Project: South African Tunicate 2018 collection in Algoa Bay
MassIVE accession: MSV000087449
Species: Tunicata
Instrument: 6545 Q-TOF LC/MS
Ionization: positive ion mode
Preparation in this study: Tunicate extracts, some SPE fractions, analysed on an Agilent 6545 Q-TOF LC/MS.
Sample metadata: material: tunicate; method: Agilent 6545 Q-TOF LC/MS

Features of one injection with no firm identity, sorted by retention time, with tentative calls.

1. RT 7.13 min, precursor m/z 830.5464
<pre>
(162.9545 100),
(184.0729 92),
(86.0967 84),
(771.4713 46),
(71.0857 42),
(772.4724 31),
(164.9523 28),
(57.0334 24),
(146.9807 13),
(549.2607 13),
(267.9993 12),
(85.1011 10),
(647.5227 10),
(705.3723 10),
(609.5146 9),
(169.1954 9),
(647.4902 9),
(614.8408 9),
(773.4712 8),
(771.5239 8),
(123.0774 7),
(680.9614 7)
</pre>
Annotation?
Mass differences fit C3H9N to 771.4713. By mass alone: 169.1954 C12H25+, 86.0967 C5H12N+, 85.1011 C6H13+, 71.0857 C5H11+, 57.0334 C3H5O+.

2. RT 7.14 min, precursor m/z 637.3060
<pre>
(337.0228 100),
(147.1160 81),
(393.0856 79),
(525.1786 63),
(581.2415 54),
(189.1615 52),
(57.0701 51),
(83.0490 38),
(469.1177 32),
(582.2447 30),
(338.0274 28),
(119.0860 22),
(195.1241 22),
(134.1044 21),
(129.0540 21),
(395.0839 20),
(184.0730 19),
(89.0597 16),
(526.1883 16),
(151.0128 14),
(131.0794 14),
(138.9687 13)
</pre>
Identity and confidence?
Ion C33H51O8P2+, likely [M+H]+ of C33H50O8P2; structure open. This scan alone may not settle the call.
Peak assignments: m/z 581.2415 C29H43O8P2+; m/z 526.1883 C25H36O8P2+•; m/z 525.1786 C25H35O8P2+; m/z 469.1177 C21H27O8P2+; m/z 393.0856 C15H23O8P2+; m/z 337.0228 C11H15O8P2+; m/z 184.0730 C9H12O4+•; m/z 147.1160 C11H15+; m/z 129.0540 C6H9O3+; m/z 119.0860 C9H11+; m/z 83.0490 C5H7O+; m/z 57.0701 C4H9+
Chance of each structure for C33H50O8P2 [M+H]+: 0.35 CC(C)(C)c1ccc(OP2(=O)OCC3(CO2)COP(=O)(Oc2ccc(C(C)(C)C)cc2C(C)(C)C)OC3)c(C(C)(C)C)c1; 0.65 none of these

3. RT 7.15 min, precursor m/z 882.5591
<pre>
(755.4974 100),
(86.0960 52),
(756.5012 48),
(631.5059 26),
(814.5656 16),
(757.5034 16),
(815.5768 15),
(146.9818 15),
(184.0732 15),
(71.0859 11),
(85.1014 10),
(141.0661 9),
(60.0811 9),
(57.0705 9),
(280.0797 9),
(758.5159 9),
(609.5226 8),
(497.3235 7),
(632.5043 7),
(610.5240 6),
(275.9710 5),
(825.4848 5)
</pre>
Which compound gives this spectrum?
By mass alone: 86.0960 C5H12N+, 85.1014 C6H13+, 71.0859 C5H11+, 60.0811 C3H10N+, 57.0705 C4H9+.

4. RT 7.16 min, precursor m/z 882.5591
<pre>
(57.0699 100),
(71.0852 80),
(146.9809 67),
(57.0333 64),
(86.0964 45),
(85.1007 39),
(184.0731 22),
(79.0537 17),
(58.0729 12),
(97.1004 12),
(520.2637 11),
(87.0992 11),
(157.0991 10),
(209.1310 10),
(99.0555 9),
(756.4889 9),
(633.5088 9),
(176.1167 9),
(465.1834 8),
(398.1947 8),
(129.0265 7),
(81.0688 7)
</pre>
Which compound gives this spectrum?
By mass alone: 99.0555 C4H7N2O+, 97.1004 C7H13+, 86.0964 C5H12N+, 85.1007 C6H13+, 79.0537 C6H7+, 71.0852 C5H11+, 57.0699 C4H9+, 57.0333 C3H5O+.

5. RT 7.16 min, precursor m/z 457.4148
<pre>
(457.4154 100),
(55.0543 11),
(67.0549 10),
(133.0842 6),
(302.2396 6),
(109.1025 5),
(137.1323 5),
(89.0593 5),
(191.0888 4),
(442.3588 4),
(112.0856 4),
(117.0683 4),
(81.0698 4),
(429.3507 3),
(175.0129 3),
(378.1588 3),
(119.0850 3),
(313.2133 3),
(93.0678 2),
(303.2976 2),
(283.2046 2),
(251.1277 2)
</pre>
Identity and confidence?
Tentative composition C30H53N2O+.

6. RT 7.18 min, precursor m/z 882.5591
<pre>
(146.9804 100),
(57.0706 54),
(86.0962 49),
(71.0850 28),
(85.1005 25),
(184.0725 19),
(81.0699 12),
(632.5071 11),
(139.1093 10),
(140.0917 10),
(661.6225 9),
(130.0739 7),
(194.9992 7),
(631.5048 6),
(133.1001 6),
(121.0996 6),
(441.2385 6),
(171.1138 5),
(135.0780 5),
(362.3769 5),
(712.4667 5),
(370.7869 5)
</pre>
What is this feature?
By mass alone: 86.0962 C5H12N+, 85.1005 C6H13+, 81.0699 C6H9+, 71.0850 C5H11+, 57.0706 C4H9+.

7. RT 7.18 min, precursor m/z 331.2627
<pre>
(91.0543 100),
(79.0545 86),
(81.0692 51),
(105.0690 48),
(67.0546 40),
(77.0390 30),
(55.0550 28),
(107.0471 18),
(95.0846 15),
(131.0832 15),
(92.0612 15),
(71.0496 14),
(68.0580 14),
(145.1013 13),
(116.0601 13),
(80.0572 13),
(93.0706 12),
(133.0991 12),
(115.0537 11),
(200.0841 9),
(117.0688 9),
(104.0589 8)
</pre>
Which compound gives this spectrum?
Ion C22H35O2+, likely [M+H]+ of C22H34O2; structure open.
Peak assignments: m/z 145.1013 C11H13+; m/z 115.0537 C9H7+; m/z 105.0690 C8H9+; m/z 95.0846 C7H11+; m/z 93.0706 C7H9+; m/z 92.0612 C7H8+•; m/z 91.0543 C7H7+; m/z 81.0692 C6H9+; m/z 79.0545 C6H7+; m/z 77.0390 C6H5+; m/z 71.0496 C4H7O+; m/z 67.0546 C5H7+; m/z 55.0550 C4H7+

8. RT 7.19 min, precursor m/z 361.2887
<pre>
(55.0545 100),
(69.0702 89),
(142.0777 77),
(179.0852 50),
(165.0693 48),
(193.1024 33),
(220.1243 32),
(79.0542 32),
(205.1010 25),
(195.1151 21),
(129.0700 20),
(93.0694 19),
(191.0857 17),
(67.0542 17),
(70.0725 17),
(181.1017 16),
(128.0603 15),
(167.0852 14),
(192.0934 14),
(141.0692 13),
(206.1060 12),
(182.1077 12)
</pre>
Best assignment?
Formula candidates: C27H37+, score 0.73. If C27H37+: assigned ions: 205.1010 C16H13+, 191.0857 C15H11+, 181.1017 C14H13+, 179.0852 C14H11+, 167.0852 C13H11+, 165.0693 C13H9+, 141.0692 C11H9+, 129.0700 C10H9+, 93.0694 C7H9+, 79.0542 C6H7+, 69.0702 C5H9+, 67.0542 C5H7+, 55.0545 C4H7+.

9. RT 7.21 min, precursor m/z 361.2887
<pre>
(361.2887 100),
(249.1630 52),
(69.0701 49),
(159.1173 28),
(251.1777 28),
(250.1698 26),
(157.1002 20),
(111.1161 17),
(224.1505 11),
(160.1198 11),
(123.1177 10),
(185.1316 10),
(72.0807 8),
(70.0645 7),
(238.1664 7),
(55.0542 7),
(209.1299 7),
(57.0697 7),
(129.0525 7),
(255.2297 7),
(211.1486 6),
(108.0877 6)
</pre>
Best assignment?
By mass alone: 159.1173 C12H15+, 157.1002 C12H13+, 123.1177 C9H15+, 111.1161 C8H15+, 72.0807 C4H10N+, 70.0645 C4H8N+, 69.0701 C5H9+, 57.0697 C4H9+, 55.0542 C4H7+.

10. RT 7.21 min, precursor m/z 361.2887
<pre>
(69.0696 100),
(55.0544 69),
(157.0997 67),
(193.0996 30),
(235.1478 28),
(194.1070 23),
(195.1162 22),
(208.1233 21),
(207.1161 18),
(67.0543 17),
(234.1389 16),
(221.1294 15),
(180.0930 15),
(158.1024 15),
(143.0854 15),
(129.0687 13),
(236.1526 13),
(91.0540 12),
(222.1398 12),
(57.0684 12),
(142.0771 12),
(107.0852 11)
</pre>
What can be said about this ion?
By mass alone: 143.0854 C11H11+, 107.0852 C8H11+, 91.0540 C7H7+, 69.0696 C5H9+, 67.0543 C5H7+, 55.0544 C4H7+.

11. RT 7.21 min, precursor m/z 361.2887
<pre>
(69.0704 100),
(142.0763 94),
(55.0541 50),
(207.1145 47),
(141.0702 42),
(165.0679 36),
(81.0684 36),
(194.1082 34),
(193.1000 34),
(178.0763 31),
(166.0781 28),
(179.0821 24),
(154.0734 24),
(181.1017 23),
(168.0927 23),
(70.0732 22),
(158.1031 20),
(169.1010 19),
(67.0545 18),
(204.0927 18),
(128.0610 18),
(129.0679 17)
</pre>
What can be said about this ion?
By mass alone: 169.1010 C13H13+, 141.0702 C11H9+, 69.0704 C5H9+, 67.0545 C5H7+, 55.0541 C4H7+.

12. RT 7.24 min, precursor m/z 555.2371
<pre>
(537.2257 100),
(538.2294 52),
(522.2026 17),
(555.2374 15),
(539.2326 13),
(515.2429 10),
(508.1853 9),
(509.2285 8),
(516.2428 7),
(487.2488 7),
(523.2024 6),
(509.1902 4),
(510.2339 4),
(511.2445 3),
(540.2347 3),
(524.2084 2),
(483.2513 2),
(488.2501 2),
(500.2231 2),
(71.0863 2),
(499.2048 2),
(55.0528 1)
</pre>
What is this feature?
Ion C33H32N4NaO3+, likely [M+Na]+ of C33H32N4O3; structure open. Another ion of the same compound would help confirm this.
Peak assignments: m/z 555.2374 C33H32N4NaO3+ precursor; m/z 537.2257 C33H30N4NaO2+; m/z 509.2285 C32H30N4NaO+

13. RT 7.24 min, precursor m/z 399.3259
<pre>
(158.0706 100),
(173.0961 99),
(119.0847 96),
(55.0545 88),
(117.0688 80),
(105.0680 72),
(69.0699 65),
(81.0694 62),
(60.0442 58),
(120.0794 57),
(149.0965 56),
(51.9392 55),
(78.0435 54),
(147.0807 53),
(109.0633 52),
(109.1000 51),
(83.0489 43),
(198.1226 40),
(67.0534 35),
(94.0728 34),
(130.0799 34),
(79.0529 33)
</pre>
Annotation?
By mass alone: 158.0706 C9H8N3+, 149.0965 C10H13O+, 119.0847 C9H11+, 81.0694 C6H9+, 69.0699 C5H9+, 67.0534 C5H7+, 60.0442 C2H6NO+, 55.0545 C4H7+.

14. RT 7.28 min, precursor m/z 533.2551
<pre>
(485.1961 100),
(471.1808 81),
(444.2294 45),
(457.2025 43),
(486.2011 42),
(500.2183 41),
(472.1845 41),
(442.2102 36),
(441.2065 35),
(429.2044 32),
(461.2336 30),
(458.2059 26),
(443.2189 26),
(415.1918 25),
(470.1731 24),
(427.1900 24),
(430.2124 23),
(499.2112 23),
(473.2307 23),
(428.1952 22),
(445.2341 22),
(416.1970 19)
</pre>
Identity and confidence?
Ion C33H33N4O3+, likely [M+H]+ of C33H32N4O3; structure open. Likely class: Tetrapyrroles and derivatives. This scan alone may not settle the call.
Peak assignments: m/z 500.2183 C32H28N4O2+•; m/z 499.2112 C32H27N4O2+; m/z 485.1961 C31H25N4O2+; m/z 473.2307 C31H29N4O+; m/z 471.1808 C30H23N4O2+; m/z 461.2336 C30H29N4O+; m/z 457.2025 C30H25N4O+; m/z 443.2189 C27H29N3O3+•; m/z 442.2102 C27H28N3O3+; m/z 441.2065 C30H25N4+; m/z 430.2124 C26H28N3O3+; m/z 429.2044 C26H27N3O3+•; m/z 428.1952 C26H26N3O3+; m/z 427.1900 C29H23N4+; m/z 416.1970 C25H26N3O3+; m/z 415.1918 C28H23N4+

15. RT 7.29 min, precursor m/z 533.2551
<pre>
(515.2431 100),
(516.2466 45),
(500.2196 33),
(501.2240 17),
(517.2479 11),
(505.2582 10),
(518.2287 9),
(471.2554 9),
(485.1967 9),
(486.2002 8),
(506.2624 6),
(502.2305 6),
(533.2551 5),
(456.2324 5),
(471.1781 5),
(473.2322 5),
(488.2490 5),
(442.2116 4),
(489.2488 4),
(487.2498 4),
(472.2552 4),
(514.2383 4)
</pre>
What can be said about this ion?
Tentative composition C33H33N4O3+.
Peak assignments: m/z 533.2551 C33H33N4O3+ precursor; m/z 515.2431 C33H31N4O2+; m/z 505.2582 C32H33N4O2+; m/z 500.2196 C32H28N4O2+•; m/z 487.2498 C32H31N4O+; m/z 485.1967 C31H25N4O2+; m/z 473.2322 C31H29N4O+; m/z 471.2554 C32H31N4+; m/z 442.2116 C27H28N3O3+
